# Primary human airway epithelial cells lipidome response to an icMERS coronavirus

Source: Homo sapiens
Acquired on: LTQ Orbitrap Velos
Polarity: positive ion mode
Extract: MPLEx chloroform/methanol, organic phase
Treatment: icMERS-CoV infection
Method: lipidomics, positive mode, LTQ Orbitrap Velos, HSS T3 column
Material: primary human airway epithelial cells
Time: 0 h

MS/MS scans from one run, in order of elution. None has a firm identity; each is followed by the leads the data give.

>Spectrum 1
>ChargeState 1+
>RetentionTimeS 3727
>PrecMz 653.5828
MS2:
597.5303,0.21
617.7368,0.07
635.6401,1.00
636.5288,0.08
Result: Ion formula probably C39H77N2O5+. This ion alone may not settle the call.

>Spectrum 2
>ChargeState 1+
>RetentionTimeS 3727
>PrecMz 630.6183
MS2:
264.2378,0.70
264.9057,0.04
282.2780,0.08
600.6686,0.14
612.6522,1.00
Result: The ion is C42H80NO2+. This scan alone may not settle the call. Some main peaks are unassigned, so the spectrum may be mixed.

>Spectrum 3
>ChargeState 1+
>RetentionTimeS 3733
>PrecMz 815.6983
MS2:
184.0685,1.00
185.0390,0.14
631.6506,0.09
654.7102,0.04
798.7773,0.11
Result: The ion is C47H96N2O6P+.

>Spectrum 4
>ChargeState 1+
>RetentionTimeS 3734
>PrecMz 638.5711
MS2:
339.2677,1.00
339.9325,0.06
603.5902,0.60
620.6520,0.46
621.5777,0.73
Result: The ion is C39H76NO5+. This scan alone may not settle the call. Some main peaks are unassigned, so the spectrum may be mixed.

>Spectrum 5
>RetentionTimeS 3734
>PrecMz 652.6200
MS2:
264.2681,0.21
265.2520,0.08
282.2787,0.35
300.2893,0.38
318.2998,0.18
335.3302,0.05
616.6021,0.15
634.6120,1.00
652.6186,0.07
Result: Tentatively the lipid Cer 41:1;O3 (C41H81NO4, [M+H]+).
Annotated peaks: 264.2681 C18H34N+; 265.2520 C18H33O+; 282.2787 C18H36NO+; 300.2893 C18H38NO2+; 318.2998 C18H40NO3+; 335.3302 C23H43O+; 616.6021 C41H78NO2+ (loss of 2 H2O); 634.6120 C41H80NO3+ (loss of H2O); 652.6186 precursor

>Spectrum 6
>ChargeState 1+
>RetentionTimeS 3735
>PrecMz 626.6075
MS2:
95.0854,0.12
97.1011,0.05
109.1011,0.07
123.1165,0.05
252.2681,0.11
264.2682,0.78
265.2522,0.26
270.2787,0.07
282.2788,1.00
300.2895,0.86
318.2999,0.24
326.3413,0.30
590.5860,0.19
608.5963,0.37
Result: Tentatively the lipid Cer 39:0;O3 (C39H79NO4, [M+H]+).
Annotated peaks: 95.0854 C7H11+; 97.1011 C7H13+; 109.1011 C8H13+; 123.1165 C9H15+; 252.2681 C17H34N+; 264.2682 C18H34N+; 265.2522 C18H33O+; 270.2787 C17H36NO+; 282.2788 C18H36NO+; 300.2895 C18H38NO2+; 318.2999 C18H40NO3+; 326.3413 C21H44NO+; 590.5860 C39H76NO2+ (loss of 2 H2O); 608.5963 C39H78NO3+ (loss of H2O)

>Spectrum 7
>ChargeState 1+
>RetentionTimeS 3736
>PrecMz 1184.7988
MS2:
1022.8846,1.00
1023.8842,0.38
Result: Ion formula probably C62H115NNaO18+. This scan alone may not settle the call.

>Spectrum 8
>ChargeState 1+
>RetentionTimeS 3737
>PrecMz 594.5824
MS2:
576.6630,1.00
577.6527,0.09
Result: Likely inorganic or metal-containing ion.
